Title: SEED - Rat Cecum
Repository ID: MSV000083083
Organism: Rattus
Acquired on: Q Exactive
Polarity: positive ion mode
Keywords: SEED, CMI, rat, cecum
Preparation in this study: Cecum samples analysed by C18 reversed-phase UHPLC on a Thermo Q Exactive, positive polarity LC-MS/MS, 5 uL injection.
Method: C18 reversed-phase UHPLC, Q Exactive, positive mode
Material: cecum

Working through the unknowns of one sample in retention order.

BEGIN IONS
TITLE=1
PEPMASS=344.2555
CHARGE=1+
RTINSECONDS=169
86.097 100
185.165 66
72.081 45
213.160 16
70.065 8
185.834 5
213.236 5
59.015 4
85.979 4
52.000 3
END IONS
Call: Tentatively Val-Leu-Ile, CCC(C)C(NC(=O)C(CC(C)C)NC(=O)C(N)C(C)C)C(=O)O or a related isomer (C17H33N3O4, [M+H]+). Class: Polypeptides.
Peaks:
  70.065 C4H8N+
  72.081 C4H10N+
  86.097 C5H12N+
  185.165 C10H21N2O+ (C7H13NO3 lost)
  213.160 C11H21N2O2+ (C6H13NO2 lost)
Ranked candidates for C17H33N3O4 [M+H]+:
  Val-Ile-Ile, CCC(C)C(NC(=O)C(NC(=O)C(N)C(C)C)C(C)CC)C(=O)O: 0.06
  Val-Ile-Leu, CCC(C)C(NC(=O)C(N)C(C)C)C(=O)NC(CC(C)C)C(=O)O: 0.04
  Val-Leu-Ile, CCC(C)C(NC(=O)C(CC(C)C)NC(=O)C(N)C(C)C)C(=O)O: 0.03
  other: 0.87

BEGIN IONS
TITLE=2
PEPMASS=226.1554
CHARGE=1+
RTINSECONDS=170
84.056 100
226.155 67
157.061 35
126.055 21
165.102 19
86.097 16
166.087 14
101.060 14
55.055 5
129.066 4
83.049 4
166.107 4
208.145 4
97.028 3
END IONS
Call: Ion C11H20N3O2+, likely [M+H]+ of C11H19N3O2; structure open. This scan alone may not settle the call.
Peaks:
  55.055 C4H7+ (C7H13N3O2 lost)
  84.056 C3H6N3+ (C8H14O2 lost)
  86.097 C5H12N+ (C6H8N2O2 lost)
  101.060 C5H9O2+ (C6H11N3 lost)
  126.055 C6H8NO2+ (C5H12N2 lost)
  129.066 C5H9N2O2+ (C6H11N lost)
  165.102 C9H13N2O+ (C2H7NO lost)
  166.087 C9H12NO2+ (C2H8N2 lost)
  226.155 C11H20N3O2+ precursor

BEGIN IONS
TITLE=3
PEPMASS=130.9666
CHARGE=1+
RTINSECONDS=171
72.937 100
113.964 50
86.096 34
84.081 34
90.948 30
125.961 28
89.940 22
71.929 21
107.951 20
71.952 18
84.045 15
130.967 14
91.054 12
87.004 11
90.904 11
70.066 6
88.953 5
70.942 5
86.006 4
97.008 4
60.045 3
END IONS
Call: Reads as inorganic or metal-containing ion.

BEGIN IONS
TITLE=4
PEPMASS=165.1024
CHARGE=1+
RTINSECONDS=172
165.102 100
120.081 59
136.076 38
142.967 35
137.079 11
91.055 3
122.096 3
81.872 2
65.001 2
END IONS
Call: Best ion formula, uncertain: C9H13N2O+.
Peaks:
  91.055 C7H7+ (C2H6N2O lost)
  120.081 C8H10N+ (CH3NO lost)
  122.096 C8H12N+ (HNCO lost)
  136.076 C8H10NO+ (CH3N lost)
  165.102 C9H13N2O+ precursor
Ranked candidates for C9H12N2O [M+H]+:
  NC(=O)C(N)Cc1ccccc1: 0.21
  Kynuramine, NCCC(=O)c1ccccc1N: 0.05
  other: 0.74

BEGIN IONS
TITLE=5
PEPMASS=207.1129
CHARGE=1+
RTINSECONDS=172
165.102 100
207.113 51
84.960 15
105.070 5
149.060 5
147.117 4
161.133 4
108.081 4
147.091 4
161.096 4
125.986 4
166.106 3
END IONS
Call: Ion C11H15N2O2+, likely [M+H]+ of C11H14N2O2; structure open.
Peaks:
  105.070 C8H9+ (C3H6N2O2 lost)
  108.081 C7H10N+ (C4H5NO2 lost)
  147.091 C9H11N2+ (C2H4O2 lost)
  149.060 C9H9O2+ (C2H6N2 lost)
  165.102 C9H13N2O+ (C2H2O lost)
  207.113 C11H15N2O2+ precursor

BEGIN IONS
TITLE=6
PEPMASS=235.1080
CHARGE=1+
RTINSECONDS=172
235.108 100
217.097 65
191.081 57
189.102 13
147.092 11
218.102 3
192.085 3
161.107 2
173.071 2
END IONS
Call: [M+H]+ of C12H14N2O3; best candidate, uncertain: 4-(2-hydroxyethyl)-6,7-dimethyl-1H-quinoxaline-2,3-dione, Cc1cc2[nH]c(=O)c(=O)n(CCO)c2cc1C.
Peaks:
  147.092 C9H11N2+ (C3H4O3 lost)
  189.102 C11H13N2O+ (CH2O2 lost)
  191.081 C10H11N2O2+ (C2H4O lost)
  217.097 C12H13N2O2+ (H2O lost)
  235.108 C12H15N2O3+ precursor
Ranked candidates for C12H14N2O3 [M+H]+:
  4-(2-hydroxyethyl)-6,7-dimethyl-1H-quinoxaline-2,3-dione, Cc1cc2[nH]c(=O)c(=O)n(CCO)c2cc1C: 0.56
  other: 0.44

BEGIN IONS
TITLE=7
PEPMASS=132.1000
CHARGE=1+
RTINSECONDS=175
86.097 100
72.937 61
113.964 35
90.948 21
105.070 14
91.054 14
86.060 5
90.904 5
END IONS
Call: Ion C6H14NO2+, likely [M+H]+ of C6H13NO2; structure open. Much of the strong signal is not assigned to this ion.

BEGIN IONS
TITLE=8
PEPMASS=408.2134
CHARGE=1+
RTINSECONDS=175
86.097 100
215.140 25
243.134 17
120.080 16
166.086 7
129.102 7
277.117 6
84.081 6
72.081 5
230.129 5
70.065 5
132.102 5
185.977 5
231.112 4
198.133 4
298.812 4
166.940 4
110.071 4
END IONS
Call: Tentatively Ile-Glu-Phe, CCC(C)C(N)C(=O)NC(CCC(=O)O)C(=O)NC(Cc1ccccc1)C(=O)O or a related isomer (C20H29N3O6, [M+H]+).
Peaks:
  70.065 C4H8N+
  72.081 C4H10N+
  84.081 C5H10N+
  86.097 C5H12N+
  120.080 C8H10N+
  129.102 C6H13N2O+
  132.102 C6H14NO2+
  166.086 C9H12NO2+
  215.140 C10H19N2O3+ (C10H11NO3 lost)
  230.129 C13H16N3O+ (C7H14O5 lost)
  231.112 C13H15N2O2+ (C7H15NO4 lost)
  243.134 C11H19N2O4+ (C9H11NO2 lost)
Ranked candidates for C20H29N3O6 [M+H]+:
  Ile-Glu-Phe, CCC(C)C(N)C(=O)NC(CCC(=O)O)C(=O)NC(Cc1ccccc1)C(=O)O: 0.34
  Leu-Glu-Phe, CC(C)CC(N)C(=O)NC(CCC(=O)O)C(=O)NC(Cc1ccccc1)C(=O)O: 0.09
  Glu-Ile-Phe, CCC(C)C(NC(=O)C(N)CCC(=O)O)C(=O)NC(Cc1ccccc1)C(=O)O: 0.04
  other: 0.53

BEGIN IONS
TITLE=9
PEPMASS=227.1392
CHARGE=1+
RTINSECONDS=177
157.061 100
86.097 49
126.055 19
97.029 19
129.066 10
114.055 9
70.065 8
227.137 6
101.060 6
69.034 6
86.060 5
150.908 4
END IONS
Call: [M+H]+ of C11H18N2O3; best candidate, uncertain: pentobarbital, CCCC(C)C1(CC)C(=O)NC(=O)NC1=O.
Peaks:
  69.034 C4H5O+ (C7H14N2O2 lost)
  70.065 C4H8N+ (C7H11NO3 lost)
  86.060 C4H8NO+ (C7H11NO2 lost)
  86.097 C5H12N+ (C6H7NO3 lost)
  97.029 C5H5O2+ (C6H14N2O lost)
  101.060 C5H9O2+ (C6H10N2O lost)
  114.055 C5H8NO2+ (C6H11NO lost)
  126.055 C6H8NO2+ (C5H11NO lost)
  129.066 C5H9N2O2+ (C6H10O lost)
  157.061 C6H9N2O3+ (C5H10 lost)
  227.137 C11H19N2O3+ precursor
Ranked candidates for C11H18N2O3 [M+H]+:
  pentobarbital, CCCC(C)C1(CC)C(=O)NC(=O)NC1=O: 0.61
  Amobarbital, CCC1(CCC(C)C)C(=O)N=C(O)NC1=O: 0.14
  5-ethyl-5-pentan-3-yl-1,3-diazinane-2,4,6-trione, CCC(CC)C1(CC)C(=O)NC(=O)NC1=O: 0.08
  other: 0.17

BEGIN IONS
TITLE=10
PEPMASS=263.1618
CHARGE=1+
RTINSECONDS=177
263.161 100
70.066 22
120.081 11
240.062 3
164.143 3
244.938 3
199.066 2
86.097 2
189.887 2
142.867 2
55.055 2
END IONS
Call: Fragments with one fitting formula: 86.097 C5H12N+, 70.066 C4H8N+, 55.055 C4H7+.

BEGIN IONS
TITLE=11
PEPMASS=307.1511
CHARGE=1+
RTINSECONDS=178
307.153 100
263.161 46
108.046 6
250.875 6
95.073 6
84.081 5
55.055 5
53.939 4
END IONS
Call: Neutral losses: CO2 to 263.161. Fragments with one fitting formula: 84.081 C5H10N+.

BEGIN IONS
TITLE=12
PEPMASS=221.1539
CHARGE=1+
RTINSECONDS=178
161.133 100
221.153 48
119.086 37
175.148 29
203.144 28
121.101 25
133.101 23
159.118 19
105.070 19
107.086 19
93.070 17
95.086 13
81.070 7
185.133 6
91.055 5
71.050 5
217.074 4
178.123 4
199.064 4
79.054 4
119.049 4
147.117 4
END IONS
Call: Ion C14H21O2+, likely [M+H]+ of C14H20O2; structure open.
Peaks:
  71.050 C4H7O+ (C10H14O lost)
  81.070 C6H9+ (C8H12O2 lost)
  91.055 C7H7+ (C7H14O2 lost)
  93.070 C7H9+ (C7H12O2 lost)
  95.086 C7H11+ (C7H10O2 lost)
  105.070 C8H9+ (C6H12O2 lost)
  107.086 C8H11+ (C6H10O2 lost)
  119.086 C9H11+ (C5H10O2 lost)
  121.101 C9H13+ (C5H8O2 lost)
  133.101 C10H13+ (C4H8O2 lost)
  159.118 C12H15+ (C2H6O2 lost)
  161.133 C12H17+ (C2H4O2 lost)
  175.148 C13H19+ (CH2O2 lost)
  185.133 C14H17+ (2 H2O lost)
  221.153 C14H21O2+ precursor

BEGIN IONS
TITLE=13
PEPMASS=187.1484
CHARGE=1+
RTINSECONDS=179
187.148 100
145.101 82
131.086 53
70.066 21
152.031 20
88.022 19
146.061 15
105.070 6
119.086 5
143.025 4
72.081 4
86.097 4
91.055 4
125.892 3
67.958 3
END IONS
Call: Neutral losses: C3H6 to 145.101, C4H8 to 131.086. Fragments with one fitting formula: 145.101 C11H13+, 131.086 C10H11+, 119.086 C9H11+, 105.070 C8H9+.

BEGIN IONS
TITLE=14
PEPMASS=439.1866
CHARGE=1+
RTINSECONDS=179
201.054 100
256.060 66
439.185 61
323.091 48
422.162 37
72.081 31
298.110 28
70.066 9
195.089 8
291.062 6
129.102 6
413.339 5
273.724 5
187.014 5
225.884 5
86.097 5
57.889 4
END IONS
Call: Ion C24H27N2O6+, likely [M+H]+ of C24H26N2O6; structure open.
Peaks:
  70.066 C4H8N+
  72.081 C4H10N+
  86.097 C5H12N+
  129.102 C6H13N2O+
  201.054 C12H9O3+
  256.060 C14H10NO4+ (C10H17NO2 lost)
  291.062 C13H11N2O6+ (C11H16 lost)
  323.091 C19H15O5+ (C5H12N2O lost)
  439.185 C24H27N2O6+ precursor

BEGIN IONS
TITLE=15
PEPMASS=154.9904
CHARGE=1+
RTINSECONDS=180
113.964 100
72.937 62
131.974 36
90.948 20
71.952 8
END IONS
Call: Reads as inorganic or metal-containing ion.

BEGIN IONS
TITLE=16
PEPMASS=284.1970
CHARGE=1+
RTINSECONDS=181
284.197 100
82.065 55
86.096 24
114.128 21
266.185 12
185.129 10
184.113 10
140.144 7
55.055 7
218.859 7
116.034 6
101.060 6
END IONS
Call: Best ion formula, uncertain: C14H26N3O3+. This scan alone may not settle the call.
Peaks:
  55.055 C4H7+
  82.065 C5H8N+
  86.096 C5H12N+ (C9H14N2O3 lost)
  101.060 C5H9O2+ (C9H17N3O lost)
  114.128 C7H16N+ (C7H10N2O3 lost)
  116.034 C4H6NO3+ (C10H20N2 lost)
  140.144 C9H18N+ (C5H8N2O3 lost)
  185.129 C9H17N2O2+ (C5H9NO lost)
  266.185 C14H24N3O2+ (H2O lost)
  284.197 C14H26N3O3+ precursor

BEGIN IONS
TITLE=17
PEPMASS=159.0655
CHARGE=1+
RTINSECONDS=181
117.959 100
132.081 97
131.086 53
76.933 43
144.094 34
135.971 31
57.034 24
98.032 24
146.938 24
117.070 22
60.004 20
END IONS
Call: Best ion formula, uncertain: C7H11O4+. This scan alone may not settle the call.

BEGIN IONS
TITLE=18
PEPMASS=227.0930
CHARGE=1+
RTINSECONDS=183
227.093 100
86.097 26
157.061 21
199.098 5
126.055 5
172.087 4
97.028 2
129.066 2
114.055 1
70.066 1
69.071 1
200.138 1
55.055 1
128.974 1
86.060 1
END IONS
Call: Best ion formula, uncertain: C12H11N4O+. This spectrum alone may not be enough to confirm it.

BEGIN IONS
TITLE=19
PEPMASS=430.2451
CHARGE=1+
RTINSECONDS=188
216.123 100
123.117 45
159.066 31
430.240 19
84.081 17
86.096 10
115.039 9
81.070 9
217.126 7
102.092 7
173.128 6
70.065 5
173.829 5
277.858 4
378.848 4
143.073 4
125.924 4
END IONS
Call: Likely COC(=O)CCC(=O)OCCN1C(C)(C)CC(OC(=O)CCC(=O)OC)CC1(C)C (C21H35NO8, [M+H]+).
Peaks:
  70.065 C4H8N+
  81.070 C6H9+
  84.081 C5H10N+ tetrahydropyridinium (piperidine type)
  86.096 C5H12N+
  102.092 C5H12NO+
  115.039 C5H7O3+
  123.117 C9H15+
  159.066 C7H11O4+
  216.123 C10H18NO4+
  430.240 C21H36NO8+ precursor
Ranked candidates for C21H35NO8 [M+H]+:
  COC(=O)CCC(=O)OCCN1C(C)(C)CC(OC(=O)CCC(=O)OC)CC1(C)C: 0.76
  other: 0.24

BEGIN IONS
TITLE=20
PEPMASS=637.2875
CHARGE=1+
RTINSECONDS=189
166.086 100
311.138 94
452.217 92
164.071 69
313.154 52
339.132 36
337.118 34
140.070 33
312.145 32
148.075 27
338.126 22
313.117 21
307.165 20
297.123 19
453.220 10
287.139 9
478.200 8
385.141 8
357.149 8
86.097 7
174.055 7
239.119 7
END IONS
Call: Best ion formula, uncertain: C33H41N4O9+. This scan alone may not settle the call.
Peaks:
  86.097 C5H12N+
  140.070 C7H10NO2+
  148.075 C9H10NO+
  164.071 C9H10NO2+
  166.086 C9H12NO2+
  174.055 C10H8NO2+
  239.119 C15H15N2O+
  287.139 C16H19N2O3+
  297.123 C17H17N2O3+
  307.165 C16H23N2O4+
  311.138 C18H19N2O3+
  312.145 C15H22NO6+
  313.117 C17H17N2O4+
  313.154 C18H21N2O3+
  337.118 C19H17N2O4+
  338.126 C19H18N2O4+•
  339.132 C19H19N2O4+
  357.149 C24H21O3+
  385.141 C20H21N2O6+
  452.217 C25H30N3O5+ (C8H11NO4 lost)
  478.200 C31H28NO4+ (C2H13N3O5 lost)

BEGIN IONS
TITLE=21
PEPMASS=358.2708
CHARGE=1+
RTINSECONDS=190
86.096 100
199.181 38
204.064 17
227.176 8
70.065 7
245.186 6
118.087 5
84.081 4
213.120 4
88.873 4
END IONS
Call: Ion C18H36N3O4+, likely [M+H]+ of C18H35N3O4; structure open.
Peaks:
  70.065 C4H8N+
  86.096 C5H12N+
  118.087 C5H12NO2+
  199.181 C11H23N2O+ (C7H13NO3 lost)
  227.176 C12H23N2O2+ (C6H13NO2 lost)
  245.186 C12H25N2O3+ (C6H11NO lost)
Ranked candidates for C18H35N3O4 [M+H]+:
  Leu-leu-leu, CC(C)CC(N)C(=O)NC(CC(C)C)C(=O)NC(CC(C)C)C(=O)O: 0.15
  Ile-Ile-Ile, CCC(C)C(N)C(=O)NC(C(=O)NC(C(=O)O)C(C)CC)C(C)CC: 0.04
  other: 0.81

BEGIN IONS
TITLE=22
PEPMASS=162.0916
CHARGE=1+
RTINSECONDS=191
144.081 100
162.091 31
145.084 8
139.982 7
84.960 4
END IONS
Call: Likely Indole-3-ethanol, OCCc1c[nH]c2ccccc12 (C10H11NO, [M+H]+). Class: Indoles and derivatives.
Peaks:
  144.081 C10H10N+ (H2O lost)
  162.091 C10H12NO+ precursor
Ranked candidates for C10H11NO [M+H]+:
  Indole-3-ethanol, OCCc1c[nH]c2ccccc12: 0.73
  other: 0.27
